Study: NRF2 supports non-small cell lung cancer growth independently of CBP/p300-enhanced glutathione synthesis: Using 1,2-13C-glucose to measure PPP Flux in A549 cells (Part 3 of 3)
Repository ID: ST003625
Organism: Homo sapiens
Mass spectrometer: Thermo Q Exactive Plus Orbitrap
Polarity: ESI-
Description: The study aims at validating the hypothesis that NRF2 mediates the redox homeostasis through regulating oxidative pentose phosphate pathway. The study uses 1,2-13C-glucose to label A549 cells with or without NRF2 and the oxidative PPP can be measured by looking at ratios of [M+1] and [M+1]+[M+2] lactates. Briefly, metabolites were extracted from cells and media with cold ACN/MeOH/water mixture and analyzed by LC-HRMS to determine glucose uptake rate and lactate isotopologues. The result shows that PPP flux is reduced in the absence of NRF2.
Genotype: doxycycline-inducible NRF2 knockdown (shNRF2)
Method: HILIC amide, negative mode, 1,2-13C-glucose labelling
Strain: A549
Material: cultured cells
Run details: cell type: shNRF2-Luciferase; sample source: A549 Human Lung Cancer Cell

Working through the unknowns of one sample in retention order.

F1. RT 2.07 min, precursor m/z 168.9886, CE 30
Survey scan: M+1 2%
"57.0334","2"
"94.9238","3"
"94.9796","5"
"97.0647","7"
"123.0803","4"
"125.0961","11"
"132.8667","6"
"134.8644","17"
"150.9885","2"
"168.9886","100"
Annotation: Reads as inorganic or metal-containing ion. (p = 0.80)

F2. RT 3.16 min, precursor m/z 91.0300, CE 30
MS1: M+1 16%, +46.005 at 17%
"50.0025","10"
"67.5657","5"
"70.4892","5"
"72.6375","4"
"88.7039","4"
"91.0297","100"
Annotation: Composition C5H3N2-; not identified further. This scan alone may not settle the call.

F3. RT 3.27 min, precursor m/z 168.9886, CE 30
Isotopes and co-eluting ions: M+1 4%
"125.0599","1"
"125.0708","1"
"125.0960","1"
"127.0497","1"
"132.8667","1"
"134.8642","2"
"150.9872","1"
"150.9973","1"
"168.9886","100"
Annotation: Reads as inorganic or metal-containing ion. This scan alone may not settle the call. (p = 0.78)

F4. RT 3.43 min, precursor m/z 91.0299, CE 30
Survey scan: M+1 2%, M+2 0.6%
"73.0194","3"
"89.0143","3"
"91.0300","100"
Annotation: Tentative composition C5H3N2-. This scan alone may not settle the call.

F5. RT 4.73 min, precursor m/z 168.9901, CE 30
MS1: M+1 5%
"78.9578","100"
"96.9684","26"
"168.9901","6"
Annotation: [M-H]- of C3H7O6P, probably Glyceraldehyde 3-phosphate, O=CC(O)COP(=O)(O)O. (p = 0.74).
Annotated peaks: 78.9578 O3P- metaphosphate; 96.9684 H2O4P- dihydrogen phosphate; 168.9901 C3H6O6P- precursor
Structure candidates for C3H7O6P [M-H]-, most likely first: Glyceraldehyde 3-phosphate, O=CC(O)COP(=O)(O)O 74%; something else 26%

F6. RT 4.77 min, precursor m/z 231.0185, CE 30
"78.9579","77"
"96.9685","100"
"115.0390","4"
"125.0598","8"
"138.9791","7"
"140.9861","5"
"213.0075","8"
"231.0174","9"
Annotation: Reads as inorganic or metal-containing ion. (p = 0.80)

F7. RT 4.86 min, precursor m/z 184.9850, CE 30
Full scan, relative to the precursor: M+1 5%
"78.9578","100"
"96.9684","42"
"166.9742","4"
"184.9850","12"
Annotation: Tentatively 3-phosphoglyceric acid, O=C(O)C(O)COP(=O)(O)O (C3H7O7P, [M-H]-). (p = 0.59).
Annotated peaks: 78.9578 O3P-; 96.9684 H2O4P- loss of C3H4O3; 184.9850 C3H6O7P- precursor
Structure candidates for C3H7O7P [M-H]-, most likely first: 3-phosphoglyceric acid, O=C(O)C(O)COP(=O)(O)O 59%; 2-phosphoglyceric acid, O=C(O)C(CO)OP(=O)(O)O 22%; phosphono 2,3-dihydroxypropanoate, O=C(OP(=O)(O)O)C(O)CO 3%; something else 16%

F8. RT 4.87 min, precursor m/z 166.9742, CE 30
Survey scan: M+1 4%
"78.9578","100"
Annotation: Tentative composition C3H4O6P-. This ion alone may not settle the call. (p = 0.62).
Annotated peaks: 78.9578 O3P- loss of C3H4O3

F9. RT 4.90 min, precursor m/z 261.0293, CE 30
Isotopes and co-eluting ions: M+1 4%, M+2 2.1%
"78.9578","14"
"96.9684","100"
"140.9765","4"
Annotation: Reads as inorganic or metal-containing ion. (p = 0.80)

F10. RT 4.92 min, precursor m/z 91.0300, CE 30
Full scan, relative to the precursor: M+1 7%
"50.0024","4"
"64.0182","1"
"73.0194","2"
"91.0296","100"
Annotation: C5H3N2-; most likely C5H4N2 as [M-H]-. No structure assigned. This scan alone may not settle the call. (p = 0.78).
Annotated peaks: 50.0024 C3N- loss of C2H3N; 64.0182 C4H2N- loss of HCN; 91.0296 C5H3N2- precursor

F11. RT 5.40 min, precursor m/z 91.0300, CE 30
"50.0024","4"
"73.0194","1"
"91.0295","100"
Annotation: C5H3N2-; most likely C5H4N2 as [M-H]-. No structure assigned. This scan alone may not settle the call. (p = 0.88).
Annotated peaks: 50.0024 C3N- loss of C2H3N; 91.0295 C5H3N2- precursor
Structure candidates for C5H4N2 [M-H]-, most likely first: Pyrrole-2-carbonitrile, N#Cc1ccc[nH]1 21%; 1H-pyrrole-3-carbonitrile, N#Cc1cc[nH]c1 9%; something else 70%

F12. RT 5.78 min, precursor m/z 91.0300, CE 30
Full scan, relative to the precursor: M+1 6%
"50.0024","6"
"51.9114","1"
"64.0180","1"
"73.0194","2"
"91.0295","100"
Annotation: C5H3N2-; most likely C5H4N2 as [M-H]-. No structure assigned. This scan alone may not settle the call. (p = 0.88).
Annotated peaks: 50.0024 C3N- loss of C2H3N; 64.0180 C4H2N- loss of HCN; 91.0295 C5H3N2- precursor
Structure candidates for C5H4N2 [M-H]-, most likely first: Pyrrole-2-carbonitrile, N#Cc1ccc[nH]1 21%; 1H-pyrrole-3-carbonitrile, N#Cc1cc[nH]c1 9%; something else 70%

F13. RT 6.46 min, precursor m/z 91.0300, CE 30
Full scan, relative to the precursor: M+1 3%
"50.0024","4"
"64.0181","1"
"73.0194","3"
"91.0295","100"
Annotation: C5H3N2-; most likely C5H4N2 as [M-H]-. No structure assigned. This scan alone may not settle the call. (p = 0.88).
Annotated peaks: 50.0024 C3N- loss of C2H3N; 64.0181 C4H2N- loss of HCN; 91.0295 C5H3N2- precursor
Structure candidates for C5H4N2 [M-H]-, most likely first: Pyrrole-2-carbonitrile, N#Cc1ccc[nH]1 21%; 1H-pyrrole-3-carbonitrile, N#Cc1cc[nH]c1 9%; something else 70%

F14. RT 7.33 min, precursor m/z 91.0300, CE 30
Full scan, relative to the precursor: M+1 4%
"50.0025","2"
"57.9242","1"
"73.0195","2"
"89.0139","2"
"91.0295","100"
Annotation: Tentative composition C5H3N2-. This scan alone may not settle the call.

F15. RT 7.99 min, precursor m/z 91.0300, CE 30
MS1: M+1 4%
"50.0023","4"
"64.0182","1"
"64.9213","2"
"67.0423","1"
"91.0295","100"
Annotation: C5H3N2-; most likely C5H4N2 as [M-H]-. No structure assigned. This scan alone may not settle the call. (p = 0.90).
Annotated peaks: 50.0023 C3N- loss of C2H3N; 64.0182 C4H2N- loss of HCN; 91.0295 C5H3N2- precursor
Structure candidates for C5H4N2 [M-H]-, most likely first: Pyrrole-2-carbonitrile, N#Cc1ccc[nH]1 31%; 1H-pyrrole-3-carbonitrile, N#Cc1cc[nH]c1 5%; pent-2-enedinitrile, N#CC=CCC#N 3%; something else 61%

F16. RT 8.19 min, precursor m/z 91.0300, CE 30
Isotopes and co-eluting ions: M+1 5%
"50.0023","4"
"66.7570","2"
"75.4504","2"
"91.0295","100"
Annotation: C5H3N2-; most likely C5H4N2 as [M-H]-. No structure assigned. This scan alone may not settle the call. (p = 0.92).
Annotated peaks: 50.0023 C3N- loss of C2H3N; 91.0295 C5H3N2- precursor
Structure candidates for C5H4N2 [M-H]-, most likely first: Pyrrole-2-carbonitrile, N#Cc1ccc[nH]1 18%; 1H-pyrrole-3-carbonitrile, N#Cc1cc[nH]c1 8%; something else 74%

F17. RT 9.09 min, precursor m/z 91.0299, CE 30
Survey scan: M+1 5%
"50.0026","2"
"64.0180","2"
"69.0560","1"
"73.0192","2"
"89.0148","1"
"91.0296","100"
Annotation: Tentative composition C5H3N2-. This scan alone may not settle the call.

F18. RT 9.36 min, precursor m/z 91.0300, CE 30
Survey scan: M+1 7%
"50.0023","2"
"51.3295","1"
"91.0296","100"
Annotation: C5H3N2-; most likely C5H4N2 as [M-H]-. No structure assigned. This scan alone may not settle the call. (p = 0.88).
Annotated peaks: 50.0023 C3N- loss of C2H3N; 91.0296 C5H3N2- precursor
Structure candidates for C5H4N2 [M-H]-, most likely first: Pyrrole-2-carbonitrile, N#Cc1ccc[nH]1 21%; 1H-pyrrole-3-carbonitrile, N#Cc1cc[nH]c1 9%; something else 70%

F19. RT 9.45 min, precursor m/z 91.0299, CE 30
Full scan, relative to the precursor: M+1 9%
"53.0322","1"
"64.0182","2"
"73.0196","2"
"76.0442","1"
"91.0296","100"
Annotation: Composition C5H3N2-; not identified further. This scan alone may not settle the call.

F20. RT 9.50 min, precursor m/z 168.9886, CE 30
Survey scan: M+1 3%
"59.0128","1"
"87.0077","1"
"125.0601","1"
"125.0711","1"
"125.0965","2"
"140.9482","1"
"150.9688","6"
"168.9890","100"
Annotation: Reads as inorganic or metal-containing ion. This scan alone may not settle the call. (p = 0.78)

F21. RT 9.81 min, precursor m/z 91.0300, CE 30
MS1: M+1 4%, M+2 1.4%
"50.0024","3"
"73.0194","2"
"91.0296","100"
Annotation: C5H3N2-; most likely C5H4N2 as [M-H]-. No structure assigned. This scan alone may not settle the call. (p = 0.92).
Annotated peaks: 50.0024 C3N- loss of C2H3N; 91.0296 C5H3N2- precursor
Structure candidates for C5H4N2 [M-H]-, most likely first: Pyrrole-2-carbonitrile, N#Cc1ccc[nH]1 31%; 1H-pyrrole-3-carbonitrile, N#Cc1cc[nH]c1 5%; pent-2-enedinitrile, N#CC=CCC#N 3%; something else 61%

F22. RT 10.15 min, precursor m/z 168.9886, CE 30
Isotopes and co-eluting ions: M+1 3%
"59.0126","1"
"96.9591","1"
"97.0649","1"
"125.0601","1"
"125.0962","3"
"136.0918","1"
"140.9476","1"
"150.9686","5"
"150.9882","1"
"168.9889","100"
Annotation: Reads as inorganic or metal-containing ion. This scan alone may not settle the call. (p = 0.78)

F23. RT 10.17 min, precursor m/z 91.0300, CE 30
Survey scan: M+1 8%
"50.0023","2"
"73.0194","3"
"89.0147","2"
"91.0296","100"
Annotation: Tentative composition C5H3N2-. This scan alone may not settle the call.

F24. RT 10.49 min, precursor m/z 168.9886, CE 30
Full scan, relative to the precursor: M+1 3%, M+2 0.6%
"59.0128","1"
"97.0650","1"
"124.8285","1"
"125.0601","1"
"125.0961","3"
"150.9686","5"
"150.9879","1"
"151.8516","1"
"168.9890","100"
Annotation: Reads as inorganic or metal-containing ion. This scan alone may not settle the call. (p = 0.78)

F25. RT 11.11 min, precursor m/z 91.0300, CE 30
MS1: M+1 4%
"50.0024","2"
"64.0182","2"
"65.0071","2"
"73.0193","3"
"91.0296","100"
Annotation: Composition C5H3N2-; not identified further. This scan alone may not settle the call.

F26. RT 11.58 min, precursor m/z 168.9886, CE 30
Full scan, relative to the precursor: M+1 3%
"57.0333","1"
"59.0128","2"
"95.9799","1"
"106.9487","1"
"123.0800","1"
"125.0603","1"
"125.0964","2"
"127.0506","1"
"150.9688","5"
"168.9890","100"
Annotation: Reads as inorganic or metal-containing ion. This scan alone may not settle the call. (p = 0.78)

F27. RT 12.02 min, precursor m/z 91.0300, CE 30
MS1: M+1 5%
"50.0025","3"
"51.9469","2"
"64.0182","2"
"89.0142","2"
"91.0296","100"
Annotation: C5H3N2-; most likely C5H4N2 as [M-H]-. No structure assigned. (p = 0.71).
Annotated peaks: 50.0025 C3N- loss of C2H3N; 64.0182 C4H2N- loss of HCN; 91.0296 C5H3N2- precursor
Structure candidates for C5H4N2 [M-H]-, most likely first: Pyrrole-2-carbonitrile, N#Cc1ccc[nH]1 24%; 1H-pyrrole-3-carbonitrile, N#Cc1cc[nH]c1 8%; something else 68%

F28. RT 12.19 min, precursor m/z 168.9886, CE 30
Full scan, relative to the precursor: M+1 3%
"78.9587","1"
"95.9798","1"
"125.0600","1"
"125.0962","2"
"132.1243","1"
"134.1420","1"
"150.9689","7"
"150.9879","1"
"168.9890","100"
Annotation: Reads as inorganic or metal-containing ion. (p = 0.80)

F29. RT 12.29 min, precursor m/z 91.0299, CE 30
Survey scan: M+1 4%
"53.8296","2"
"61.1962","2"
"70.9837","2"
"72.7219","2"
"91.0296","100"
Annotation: Tentative composition C5H3N2-. This scan alone may not settle the call.

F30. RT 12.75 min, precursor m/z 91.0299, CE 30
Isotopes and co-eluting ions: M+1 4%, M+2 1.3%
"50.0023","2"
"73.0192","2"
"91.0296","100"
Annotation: C5H3N2-; most likely C5H4N2 as [M-H]-. No structure assigned. This scan alone may not settle the call. (p = 0.92).
Annotated peaks: 50.0023 C3N- loss of C2H3N; 91.0296 C5H3N2- precursor
Structure candidates for C5H4N2 [M-H]-, most likely first: Pyrrole-2-carbonitrile, N#Cc1ccc[nH]1 31%; 1H-pyrrole-3-carbonitrile, N#Cc1cc[nH]c1 5%; pent-2-enedinitrile, N#CC=CCC#N 3%; something else 61%

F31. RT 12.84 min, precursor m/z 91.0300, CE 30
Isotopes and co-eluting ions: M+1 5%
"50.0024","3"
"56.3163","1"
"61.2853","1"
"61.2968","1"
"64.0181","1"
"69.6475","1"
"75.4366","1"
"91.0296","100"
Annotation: C5H3N2-; most likely C5H4N2 as [M-H]-. No structure assigned.

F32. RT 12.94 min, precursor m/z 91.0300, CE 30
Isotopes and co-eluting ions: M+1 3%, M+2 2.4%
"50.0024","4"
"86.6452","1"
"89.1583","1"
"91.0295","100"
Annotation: C5H3N2-; most likely C5H4N2 as [M-H]-. No structure assigned. This scan alone may not settle the call. (p = 0.92).
Annotated peaks: 50.0024 C3N- loss of C2H3N; 91.0295 C5H3N2- precursor
Structure candidates for C5H4N2 [M-H]-, most likely first: Pyrrole-2-carbonitrile, N#Cc1ccc[nH]1 31%; 1H-pyrrole-3-carbonitrile, N#Cc1cc[nH]c1 5%; pent-2-enedinitrile, N#CC=CCC#N 3%; something else 61%

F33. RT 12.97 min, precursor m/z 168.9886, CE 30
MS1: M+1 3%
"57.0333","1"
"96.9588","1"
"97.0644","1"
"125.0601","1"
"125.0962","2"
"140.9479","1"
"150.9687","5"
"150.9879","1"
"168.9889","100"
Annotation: Reads as inorganic or metal-containing ion. This scan alone may not settle the call. (p = 0.78)
